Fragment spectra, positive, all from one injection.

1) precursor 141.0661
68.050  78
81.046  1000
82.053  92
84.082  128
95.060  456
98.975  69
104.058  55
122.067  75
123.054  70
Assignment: Likely formula C6H8N2O2 ([M+H]+, ion C6H9N2O2+). A better scan would help confirm this. (p = 0.92). Elutes at 0.4 min.
Ranked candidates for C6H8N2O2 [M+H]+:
imidazole propionate, O=C(O)CCc1c[nH]cn1, p=0.32
1-hydroxy-3-(1H-imidazol-4-yl)propan-2-one, O=C(CO)Cc1c[nH]cn1, p=0.03
other, p=0.65
Peak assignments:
68.050 = C4H6N+ (loss of C2H3NO2)
81.046 = C4H5N2+ (loss of C2H4O2)
95.060 = C5H7N2+ (loss of CH2O2)
123.054 = C6H7N2O+ (loss of H2O)

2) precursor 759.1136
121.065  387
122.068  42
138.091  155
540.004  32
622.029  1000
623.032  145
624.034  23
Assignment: Fragments with one fitting formula: 138.091 C8H12NO+, 121.065 C8H9O+. Elutes at 0.6 min.

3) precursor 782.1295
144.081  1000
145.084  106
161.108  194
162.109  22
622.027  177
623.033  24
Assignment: Fragments with one fitting formula: 161.108 C10H13N2+, 144.081 C10H10N+. Elutes at 3.1 min.

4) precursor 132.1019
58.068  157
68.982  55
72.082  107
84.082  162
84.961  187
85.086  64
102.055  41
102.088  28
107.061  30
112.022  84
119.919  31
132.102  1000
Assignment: Composition C6H14NO2+; not identified further. A better scan would help confirm this. Elutes at 0.3 min.

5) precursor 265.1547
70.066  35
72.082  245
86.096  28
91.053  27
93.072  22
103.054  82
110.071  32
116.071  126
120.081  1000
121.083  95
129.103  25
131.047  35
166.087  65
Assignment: Likely formula C14H20N2O3 ([M+H]+, ion C14H21N2O3+). (p = 0.98). Elutes at 3.3 min.
Ranked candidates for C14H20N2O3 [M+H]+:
Valylphenylalanine, CC(C)C(N)C(=O)NC(Cc1ccccc1)C(=O)O, p=0.10
other, p=0.90
Peak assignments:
103.054 = C8H7+
116.071 = C5H10NO2+
120.081 = C8H10N+
166.087 = C9H12NO2+ (loss of C5H9NO)

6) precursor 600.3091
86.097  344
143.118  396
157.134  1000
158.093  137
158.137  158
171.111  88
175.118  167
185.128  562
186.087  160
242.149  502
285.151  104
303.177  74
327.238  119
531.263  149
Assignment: Fragments with one fitting formula: 157.134 C8H17N2O+, 143.118 C7H15N2O+. Elutes at 3.3 min.

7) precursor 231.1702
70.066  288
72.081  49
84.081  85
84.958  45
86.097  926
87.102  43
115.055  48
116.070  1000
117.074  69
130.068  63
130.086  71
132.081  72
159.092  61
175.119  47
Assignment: Likely formula C11H22N2O3 ([M+H]+, ion C11H23N2O3+). A better scan would help confirm this. (p = 0.76). Elutes at 3.0 min.
Peak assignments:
70.066 = C4H8N+
72.081 = C4H10N+
84.081 = C5H10N+
86.097 = C5H12N+
115.055 = C9H7+
116.070 = C5H10NO2+
130.086 = C6H12NO2+
132.081 = C9H10N+ (loss of C2H13NO3)

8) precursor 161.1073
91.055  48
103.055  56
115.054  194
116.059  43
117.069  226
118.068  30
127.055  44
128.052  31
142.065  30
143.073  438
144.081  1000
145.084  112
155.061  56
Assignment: [M+H]+ of C10H12N2, probably Tryptamine, NCCc1c[nH]c2ccccc12. Class: Indoles and derivatives. (p = 0.83). Elutes at 3.0 min.
Ranked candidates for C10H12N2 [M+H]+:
Tryptamine, NCCc1c[nH]c2ccccc12, p=0.83
other, p=0.17
Peak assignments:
103.055 = C8H7+ (loss of C2H6N2)
115.054 = C9H7+ (loss of CH6N2)
117.069 = C9H9+ (loss of CH4N2)
143.073 = C10H9N+•
144.081 = C10H10N+ (loss of NH3)

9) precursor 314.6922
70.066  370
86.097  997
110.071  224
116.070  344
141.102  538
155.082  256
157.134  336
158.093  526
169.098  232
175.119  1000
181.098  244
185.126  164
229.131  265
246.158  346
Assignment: Fragments with one fitting formula: 110.071 C5H8N3+, 86.097 C5H12N+. Elutes at 3.1 min.

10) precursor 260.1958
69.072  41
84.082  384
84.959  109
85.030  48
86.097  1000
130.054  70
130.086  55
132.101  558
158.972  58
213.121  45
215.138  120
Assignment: Tentative composition C12H26N3O3+. A better scan would help confirm this. (p = 0.61). Elutes at 0.5 min.
Peak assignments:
84.082 = C5H10N+
86.097 = C5H12N+
130.086 = C6H12NO2+
132.101 = C6H14NO2+

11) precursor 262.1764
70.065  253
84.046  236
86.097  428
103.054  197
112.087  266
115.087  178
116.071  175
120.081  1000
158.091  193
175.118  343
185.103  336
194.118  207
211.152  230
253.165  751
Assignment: Fragments with one fitting formula: 116.071 C5H10NO2+, 115.087 C5H11N2O+, 112.087 C5H10N3+, 70.065 C4H8N+. Elutes at 3.2 min.

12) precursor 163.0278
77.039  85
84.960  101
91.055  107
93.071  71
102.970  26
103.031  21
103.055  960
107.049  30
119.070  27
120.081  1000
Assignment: No confident match or formula. Elutes at 1.3 min.

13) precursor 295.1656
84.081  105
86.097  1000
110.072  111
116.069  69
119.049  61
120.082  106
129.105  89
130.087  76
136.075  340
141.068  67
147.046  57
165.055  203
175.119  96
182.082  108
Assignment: Likely H-Leu-Tyr-OH, CC(C)CC(N)C(=O)NC(Cc1ccc(O)cc1)C(=O)O or a close isomer (C15H22N2O4, [M+H]+). A better scan would help confirm this. (p = 0.76). Elutes at 3.1 min.
Ranked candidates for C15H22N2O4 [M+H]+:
H-Leu-Tyr-OH, CC(C)CC(N)C(=O)NC(Cc1ccc(O)cc1)C(=O)O, p=0.44
Ile-Tyr, CCC(C)C(N)C(=O)NC(Cc1ccc(O)cc1)C(=O)O, p=0.09
CC(C)CC(N)C(=O)OC(=O)C(N)Cc1ccc(O)cc1, p=0.03
other, p=0.44
Peak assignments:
84.081 = C5H10N+
86.097 = C5H12N+
119.049 = C8H7O+
120.082 = C8H10N+
130.087 = C6H12NO2+
165.055 = C9H9O3+
182.082 = C9H12NO3+

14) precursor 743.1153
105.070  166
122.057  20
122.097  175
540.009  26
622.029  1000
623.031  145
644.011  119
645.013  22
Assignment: Fragments with one fitting formula: 122.097 C8H12N+, 105.070 C8H9+. Elutes at 1.6 min.

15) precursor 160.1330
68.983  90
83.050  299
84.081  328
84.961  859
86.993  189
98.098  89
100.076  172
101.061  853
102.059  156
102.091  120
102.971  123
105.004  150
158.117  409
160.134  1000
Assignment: Composition C8H18NO2+; not identified further. A better scan would help confirm this. Elutes at 0.3 min.

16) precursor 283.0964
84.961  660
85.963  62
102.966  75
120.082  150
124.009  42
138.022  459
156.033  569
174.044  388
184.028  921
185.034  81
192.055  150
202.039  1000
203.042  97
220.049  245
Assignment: Likely calcium adduct ion: CaC11H19N2O4+. (p = 0.78). Elutes at 1.3 min.

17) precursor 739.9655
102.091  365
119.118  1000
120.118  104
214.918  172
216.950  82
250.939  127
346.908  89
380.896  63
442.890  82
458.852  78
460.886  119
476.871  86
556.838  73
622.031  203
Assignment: Fragments with one fitting formula: 119.118 C5H15N2O+, 102.091 C5H12NO+. Elutes at 0.2 min.

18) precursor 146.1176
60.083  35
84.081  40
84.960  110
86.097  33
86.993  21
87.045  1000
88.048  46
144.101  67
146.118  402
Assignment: [M]+ of C7H16NO2; best candidate, uncertain: Acetylcholine, CC(=O)OCC[N+](C)(C)C. (p = 0.57). Elutes at 0.3 min.
Ranked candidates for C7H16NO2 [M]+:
Acetylcholine, CC(=O)OCC[N+](C)(C)C, p=0.57
Deoxycarnitine, C[N+](C)(C)CCCC(=O)O, p=0.09
other, p=0.34
Peak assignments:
87.045 = C4H7O2+ (loss of C3H9N)
146.118 = C7H16NO2+ (precursor)

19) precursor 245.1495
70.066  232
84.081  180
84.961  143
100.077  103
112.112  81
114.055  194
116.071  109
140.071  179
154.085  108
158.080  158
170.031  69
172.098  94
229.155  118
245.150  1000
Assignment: Tentative composition C11H21N2O4+. A better scan would help confirm this. Elutes at 0.3 min.

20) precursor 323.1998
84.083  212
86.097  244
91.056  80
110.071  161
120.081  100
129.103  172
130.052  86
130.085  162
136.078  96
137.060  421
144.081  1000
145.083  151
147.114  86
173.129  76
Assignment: Fragments with one fitting formula: 173.129 C8H17N2O2+, 144.081 C10H10N+, 120.081 C8H10N+, 110.071 C5H8N3+. Elutes at 3.1 min.

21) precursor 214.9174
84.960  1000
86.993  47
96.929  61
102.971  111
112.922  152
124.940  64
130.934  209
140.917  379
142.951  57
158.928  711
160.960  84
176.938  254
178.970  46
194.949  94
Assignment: Likely inorganic or metal-containing ion. (p = 0.80). Elutes at 0.2 min.

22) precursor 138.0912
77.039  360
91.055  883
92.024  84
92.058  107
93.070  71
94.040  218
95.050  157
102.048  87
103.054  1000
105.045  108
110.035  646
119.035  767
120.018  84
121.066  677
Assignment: Composition C8H12NO+; not identified further. A better scan would help confirm this. (p = 0.98). Elutes at 0.4 min.
Peak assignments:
77.039 = C6H5+ (loss of C2H7NO)
91.055 = C7H7+ (loss of CH5NO)
93.070 = C7H9+ (loss of CH3NO)
94.040 = C6H6O+•
95.050 = C6H7O+ (loss of C2H5N)
103.054 = C8H7+ (loss of H2O + NH3)
121.066 = C8H9O+ (loss of NH3)

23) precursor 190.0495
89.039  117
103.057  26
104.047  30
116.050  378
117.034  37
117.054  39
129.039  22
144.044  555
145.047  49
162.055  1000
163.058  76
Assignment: [M+H]+ of C10H7NO3, probably Kynurenic acid, O=C(O)c1cc(=O)c2ccccc2[nH]1. (p = 0.78). Elutes at 3.2 min.
Ranked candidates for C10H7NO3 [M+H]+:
Kynurenic acid, O=C(O)c1cc(=O)c2ccccc2[nH]1, p=0.78
8-hydroxy-2-quinolinecarboxylic acid, O=C(O)c1ccc2cccc(O)c2n1, p=0.05
other, p=0.17
Peak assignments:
89.039 = C7H5+
116.050 = C8H6N+ (loss of C2H2O3)
144.044 = C9H6NO+ (loss of CH2O2)
162.055 = C9H8NO2+ (loss of CO)

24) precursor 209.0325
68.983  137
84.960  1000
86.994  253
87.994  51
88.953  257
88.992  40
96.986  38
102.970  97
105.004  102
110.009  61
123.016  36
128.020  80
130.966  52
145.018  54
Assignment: Likely inorganic or metal-containing ion. (p = 0.80). Elutes at 0.2 min.

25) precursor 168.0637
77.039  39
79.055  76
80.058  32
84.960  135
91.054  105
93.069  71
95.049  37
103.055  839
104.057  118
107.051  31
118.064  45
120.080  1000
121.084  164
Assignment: Fragments with one fitting formula: 120.080 C8H10N+, 91.054 C7H7+. Elutes at 1.0 min.

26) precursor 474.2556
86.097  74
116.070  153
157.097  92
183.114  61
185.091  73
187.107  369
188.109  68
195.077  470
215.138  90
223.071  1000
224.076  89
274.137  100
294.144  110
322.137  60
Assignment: Likely formula C20H35N5O8 ([M+H]+, ion C20H36N5O8+). A better scan would help confirm this. (p = 0.87). Elutes at 3.2 min.
Peak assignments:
86.097 = C5H12N+
116.070 = C5H10NO2+
157.097 = C7H13N2O2+
183.114 = C9H15N2O2+
187.107 = C8H15N2O3+
195.077 = C9H11N2O3+
215.138 = C10H19N2O3+
223.071 = C10H11N2O4+
294.144 = C14H20N3O4+

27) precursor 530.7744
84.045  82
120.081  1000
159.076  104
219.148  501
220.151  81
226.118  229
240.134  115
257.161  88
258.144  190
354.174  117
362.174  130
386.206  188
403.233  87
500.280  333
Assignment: Fragments with one fitting formula: 159.076 C6H11N2O3+, 120.081 C8H10N+. Elutes at 3.1 min.

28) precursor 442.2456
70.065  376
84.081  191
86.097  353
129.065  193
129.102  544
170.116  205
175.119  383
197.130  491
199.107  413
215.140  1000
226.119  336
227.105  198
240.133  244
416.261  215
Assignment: Fragments with one fitting formula: 129.102 C6H13N2O+, 84.081 C5H10N+, 70.065 C4H8N+. Elutes at 3.3 min.

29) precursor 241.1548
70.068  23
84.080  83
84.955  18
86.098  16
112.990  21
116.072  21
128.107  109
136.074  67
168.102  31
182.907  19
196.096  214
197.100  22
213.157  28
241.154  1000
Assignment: Composition C12H21N2O3+; not identified further. A better scan would help confirm this. (p = 0.97). Elutes at 0.8 min.
Peak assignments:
84.080 = C5H10N+
128.107 = C7H14NO+
168.102 = C9H14NO2+ (loss of C3H7NO)
196.096 = C10H14NO3+ (loss of C2H7N)
241.154 = C12H21N2O3+ (precursor)

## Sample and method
Organism: Acinonyx jubatus
MS platform: maXis
Study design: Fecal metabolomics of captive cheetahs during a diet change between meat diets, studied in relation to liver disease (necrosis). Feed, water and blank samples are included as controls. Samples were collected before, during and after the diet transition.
This injection: time: DAY 16; health: healthy; method: C18 positive ESI maXis; treatment: diet change to new meat diet; material: feces
Title: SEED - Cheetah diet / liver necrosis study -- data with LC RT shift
